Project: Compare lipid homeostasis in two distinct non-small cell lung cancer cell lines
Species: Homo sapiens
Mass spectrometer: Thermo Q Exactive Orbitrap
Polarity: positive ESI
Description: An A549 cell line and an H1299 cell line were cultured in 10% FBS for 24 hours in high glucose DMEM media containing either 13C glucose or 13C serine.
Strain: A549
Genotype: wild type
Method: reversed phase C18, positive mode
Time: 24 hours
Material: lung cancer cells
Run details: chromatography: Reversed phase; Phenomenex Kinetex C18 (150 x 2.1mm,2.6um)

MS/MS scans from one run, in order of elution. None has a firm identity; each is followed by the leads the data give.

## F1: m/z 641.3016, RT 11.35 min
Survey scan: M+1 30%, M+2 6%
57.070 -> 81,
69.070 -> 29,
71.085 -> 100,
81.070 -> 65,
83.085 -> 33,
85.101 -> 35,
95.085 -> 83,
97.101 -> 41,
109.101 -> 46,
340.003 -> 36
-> Low-mass fragments fit 109.101 C8H13+, 97.101 C7H13+, 95.085 C7H11+, 85.101 C6H13+, 83.085 C6H11+, 81.070 C6H9+, 71.085 C5H11+, 69.070 C5H9+, 57.070 C4H9+.

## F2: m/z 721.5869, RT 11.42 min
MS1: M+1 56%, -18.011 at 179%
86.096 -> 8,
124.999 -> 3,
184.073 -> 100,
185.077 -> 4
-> Ion C39H82N2O7P+, likely [M+H]+ of C39H81N2O7P; structure open.
Peak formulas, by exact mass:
  86.096 C5H12N+
  184.073 C5H15NO4P+

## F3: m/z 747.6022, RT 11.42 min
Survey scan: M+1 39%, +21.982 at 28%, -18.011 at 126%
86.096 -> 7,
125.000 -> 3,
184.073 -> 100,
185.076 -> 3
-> Low-mass fragments fit 86.096 C5H12N+. Ranked ion formulas (unconfirmed): C41H84N2O7P+, score 0.19.

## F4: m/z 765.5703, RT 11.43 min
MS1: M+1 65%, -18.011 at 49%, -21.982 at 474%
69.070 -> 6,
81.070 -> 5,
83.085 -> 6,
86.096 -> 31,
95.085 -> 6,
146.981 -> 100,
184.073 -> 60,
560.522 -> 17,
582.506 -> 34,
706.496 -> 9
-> Low-mass fragments fit 95.085 C7H11+, 86.096 C5H12N+, 83.085 C6H11+, 69.070 C5H9+.

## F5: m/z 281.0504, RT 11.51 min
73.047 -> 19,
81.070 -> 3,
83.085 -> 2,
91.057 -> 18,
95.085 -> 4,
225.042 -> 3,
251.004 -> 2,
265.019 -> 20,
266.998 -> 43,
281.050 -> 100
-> Reads as siloxane background ion.

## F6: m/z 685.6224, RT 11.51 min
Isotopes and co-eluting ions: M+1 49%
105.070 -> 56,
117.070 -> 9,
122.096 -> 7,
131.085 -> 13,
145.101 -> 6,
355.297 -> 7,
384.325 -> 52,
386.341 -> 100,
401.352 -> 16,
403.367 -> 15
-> Tentative composition C44H81N2O3+.
Structure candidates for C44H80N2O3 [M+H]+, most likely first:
  CCCCCCCCCCCCCCCCCC(=O)NCc1cccc(CNC(=O)CCCCCCCCCCC(O)CCCCCC)c1, p=0.15
  CCCCCCCCCCCCCCCCCC(=O)NCc1ccc(CNC(=O)CCCCCCCCCCC(O)CCCCCC)cc1 (in silico), p=0.04
  none of these, p=0.81
Peak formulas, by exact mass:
  105.070 C8H9+
  117.070 C9H9+
  122.096 C8H12N+
  131.085 C10H11+
  145.101 C11H13+
  384.325 C26H42NO+
  386.341 C26H44NO+
  401.352 C26H45N2O+
  403.367 C26H47N2O+

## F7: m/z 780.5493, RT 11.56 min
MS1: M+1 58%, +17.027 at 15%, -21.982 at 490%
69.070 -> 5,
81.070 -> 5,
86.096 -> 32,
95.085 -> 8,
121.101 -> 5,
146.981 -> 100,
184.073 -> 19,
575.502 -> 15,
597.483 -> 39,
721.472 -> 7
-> Ion C42H80NNaO8P+, likely [M+Na]+ of C42H80NO8P; structure open. Likely class: Glycerophospholipids.
Peak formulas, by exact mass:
  69.070 C5H9+
  81.070 C6H9+
  86.096 C5H12N+
  95.085 C7H11+
  121.101 C9H13+
  146.981 C2H5NaO4P+
  575.502 C37H67O4+

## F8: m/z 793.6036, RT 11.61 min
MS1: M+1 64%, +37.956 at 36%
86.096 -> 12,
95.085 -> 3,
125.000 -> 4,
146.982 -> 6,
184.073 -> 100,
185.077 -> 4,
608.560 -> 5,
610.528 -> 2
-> Tentative composition C42H86N2O9P+.
Peak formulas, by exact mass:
  86.096 C5H12N+
  184.073 C5H15NO4P+
  608.560 C38H74NO4+ (C4H12NO5P lost)

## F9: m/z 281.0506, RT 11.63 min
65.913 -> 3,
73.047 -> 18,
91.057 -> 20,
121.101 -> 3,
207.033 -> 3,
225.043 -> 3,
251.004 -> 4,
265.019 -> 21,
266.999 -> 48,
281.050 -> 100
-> Reads as siloxane background ion.

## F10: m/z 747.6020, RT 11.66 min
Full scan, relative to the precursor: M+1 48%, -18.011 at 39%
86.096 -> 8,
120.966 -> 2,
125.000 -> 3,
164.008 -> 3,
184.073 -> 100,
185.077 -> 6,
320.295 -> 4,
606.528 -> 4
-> Low-mass fragments fit 86.096 C5H12N+. Ranked ion formulas (unconfirmed): C41H84N2O7P+, score 0.27.

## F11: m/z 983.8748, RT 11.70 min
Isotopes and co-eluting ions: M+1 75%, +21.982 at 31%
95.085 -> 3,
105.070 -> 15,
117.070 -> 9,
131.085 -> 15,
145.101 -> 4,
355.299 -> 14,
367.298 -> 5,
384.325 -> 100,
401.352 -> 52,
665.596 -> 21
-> Low-mass fragments fit 131.085 C10H11+, 117.070 C9H9+, 105.070 C8H9+.

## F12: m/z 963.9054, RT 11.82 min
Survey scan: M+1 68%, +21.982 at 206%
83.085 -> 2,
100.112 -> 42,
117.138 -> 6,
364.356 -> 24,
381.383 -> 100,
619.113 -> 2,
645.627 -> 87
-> Low-mass fragments fit 117.138 C6H17N2+, 100.112 C6H14N+.

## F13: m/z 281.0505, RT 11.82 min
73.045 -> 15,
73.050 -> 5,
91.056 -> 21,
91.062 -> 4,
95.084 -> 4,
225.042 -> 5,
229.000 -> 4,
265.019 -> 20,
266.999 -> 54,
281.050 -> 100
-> Reads as siloxane background ion.

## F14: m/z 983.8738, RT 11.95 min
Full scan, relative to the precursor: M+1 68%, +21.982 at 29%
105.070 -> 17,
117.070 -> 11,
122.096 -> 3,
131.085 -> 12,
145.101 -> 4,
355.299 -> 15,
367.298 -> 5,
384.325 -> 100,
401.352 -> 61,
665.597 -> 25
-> Low-mass fragments fit 131.085 C10H11+, 117.070 C9H9+, 105.070 C8H9+.

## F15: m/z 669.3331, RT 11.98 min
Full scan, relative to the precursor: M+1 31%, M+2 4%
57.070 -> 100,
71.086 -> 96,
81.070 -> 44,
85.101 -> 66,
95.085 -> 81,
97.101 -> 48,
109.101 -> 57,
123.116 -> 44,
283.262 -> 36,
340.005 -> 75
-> Ranked ion formulas (unconfirmed): C30H53O16+, score 0.73. Top candidate: [M+H]+ of C30H52O16. Under C30H53O16+: assigned ions: 283.262 C18H35O2+, 123.116 C9H15+, 109.101 C8H13+, 97.101 C7H13+, 95.085 C7H11+, 85.101 C6H13+, 81.070 C6H9+, 71.086 C5H11+, 57.070 C4H9+.

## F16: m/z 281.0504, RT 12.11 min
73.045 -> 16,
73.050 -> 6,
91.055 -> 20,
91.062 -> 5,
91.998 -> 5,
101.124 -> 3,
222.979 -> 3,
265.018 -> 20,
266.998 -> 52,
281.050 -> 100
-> Ion formula C20H10P+; adduct and structure open. Possibly formed in the source.

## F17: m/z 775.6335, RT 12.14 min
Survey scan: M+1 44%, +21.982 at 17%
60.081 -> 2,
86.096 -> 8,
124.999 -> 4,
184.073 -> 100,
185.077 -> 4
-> Likely the lipid SM 38:1;O3 (C43H88N2O7P, [M]+).
Peak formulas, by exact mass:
  86.096 C5H12N+
  184.073 C5H15NO4P+

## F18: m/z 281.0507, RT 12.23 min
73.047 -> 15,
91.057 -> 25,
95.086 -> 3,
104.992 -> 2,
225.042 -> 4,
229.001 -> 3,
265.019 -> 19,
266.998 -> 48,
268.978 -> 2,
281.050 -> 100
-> Reads as siloxane background ion.

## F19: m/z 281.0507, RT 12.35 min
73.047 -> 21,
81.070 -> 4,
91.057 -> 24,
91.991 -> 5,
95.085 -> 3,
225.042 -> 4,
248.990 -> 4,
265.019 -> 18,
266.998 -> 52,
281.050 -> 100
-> Reads as siloxane background ion.

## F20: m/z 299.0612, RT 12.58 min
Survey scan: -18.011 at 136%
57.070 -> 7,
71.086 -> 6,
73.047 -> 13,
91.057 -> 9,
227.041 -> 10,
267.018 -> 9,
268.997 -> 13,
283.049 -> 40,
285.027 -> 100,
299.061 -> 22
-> Low-mass fragments fit 71.086 C5H11+, 57.070 C4H9+.

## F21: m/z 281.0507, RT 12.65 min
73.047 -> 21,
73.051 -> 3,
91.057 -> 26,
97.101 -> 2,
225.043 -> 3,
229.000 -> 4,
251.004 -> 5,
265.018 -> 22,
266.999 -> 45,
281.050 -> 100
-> Reads as siloxane background ion.

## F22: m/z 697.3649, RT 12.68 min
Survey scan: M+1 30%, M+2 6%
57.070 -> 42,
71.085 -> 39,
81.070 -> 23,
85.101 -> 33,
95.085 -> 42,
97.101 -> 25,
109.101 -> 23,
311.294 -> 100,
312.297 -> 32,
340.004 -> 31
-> Low-mass fragments fit 109.101 C8H13+, 97.101 C7H13+, 95.085 C7H11+, 85.101 C6H13+, 81.070 C6H9+, 71.085 C5H11+, 57.070 C4H9+.

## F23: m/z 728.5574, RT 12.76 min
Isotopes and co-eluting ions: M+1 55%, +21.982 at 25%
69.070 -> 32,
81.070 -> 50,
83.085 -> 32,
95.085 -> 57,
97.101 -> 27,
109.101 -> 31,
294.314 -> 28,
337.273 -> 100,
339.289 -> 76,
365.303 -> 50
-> Ion C41H79NO7P+, likely [M+H]+ of C41H78NO7P; structure open. Likely class: Glycerophospholipids.
Peak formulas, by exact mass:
  69.070 C5H9+
  81.070 C6H9+
  83.085 C6H11+
  95.085 C7H11+
  97.101 C7H13+
  109.101 C8H13+
  337.273 C21H37O3+
  339.289 C21H39O3+
  365.303 C23H41O3+

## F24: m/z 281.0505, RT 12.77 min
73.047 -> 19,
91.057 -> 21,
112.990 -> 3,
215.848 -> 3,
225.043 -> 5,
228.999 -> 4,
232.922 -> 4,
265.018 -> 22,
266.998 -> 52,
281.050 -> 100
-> Reads as siloxane background ion.

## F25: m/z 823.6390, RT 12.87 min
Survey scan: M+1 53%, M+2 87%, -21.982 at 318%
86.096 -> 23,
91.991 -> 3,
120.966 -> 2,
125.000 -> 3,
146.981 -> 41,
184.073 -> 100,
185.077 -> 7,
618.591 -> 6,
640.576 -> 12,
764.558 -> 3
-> [M+H]+ of PC O-40:5, C48H88NO7P. What was isolated is the M+1 isotope of that ion.

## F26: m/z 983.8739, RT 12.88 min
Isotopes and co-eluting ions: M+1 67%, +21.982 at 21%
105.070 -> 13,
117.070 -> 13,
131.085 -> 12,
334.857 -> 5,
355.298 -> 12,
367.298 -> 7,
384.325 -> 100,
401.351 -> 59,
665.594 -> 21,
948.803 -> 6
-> Low-mass fragments fit 131.085 C10H11+, 117.070 C9H9+, 105.070 C8H9+.

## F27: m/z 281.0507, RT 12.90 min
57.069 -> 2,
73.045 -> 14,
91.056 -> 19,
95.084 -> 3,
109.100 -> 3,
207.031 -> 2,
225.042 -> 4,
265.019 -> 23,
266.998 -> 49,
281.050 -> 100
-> Reads as siloxane background ion.

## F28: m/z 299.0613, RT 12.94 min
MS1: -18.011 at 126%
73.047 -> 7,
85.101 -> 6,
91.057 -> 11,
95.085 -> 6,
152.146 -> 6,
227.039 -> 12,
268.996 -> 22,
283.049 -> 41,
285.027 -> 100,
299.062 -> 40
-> Low-mass fragments fit 95.085 C7H11+, 85.101 C6H13+.

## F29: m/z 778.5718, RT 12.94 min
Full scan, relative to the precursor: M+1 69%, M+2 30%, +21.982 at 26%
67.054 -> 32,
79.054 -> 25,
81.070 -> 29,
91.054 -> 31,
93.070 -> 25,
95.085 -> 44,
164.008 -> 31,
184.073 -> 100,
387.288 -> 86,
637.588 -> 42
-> Tentative composition C45H81NO7P+.
Peak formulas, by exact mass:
  67.054 C5H7+
  79.054 C6H7+
  81.070 C6H9+
  91.054 C7H7+
  93.070 C7H9+
  95.085 C7H11+
  184.073 C5H15NO4P+
  387.288 C25H39O3+

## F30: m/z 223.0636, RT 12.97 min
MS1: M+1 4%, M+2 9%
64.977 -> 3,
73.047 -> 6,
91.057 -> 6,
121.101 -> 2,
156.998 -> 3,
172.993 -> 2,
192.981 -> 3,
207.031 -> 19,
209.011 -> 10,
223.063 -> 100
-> Reads as siloxane background ion.
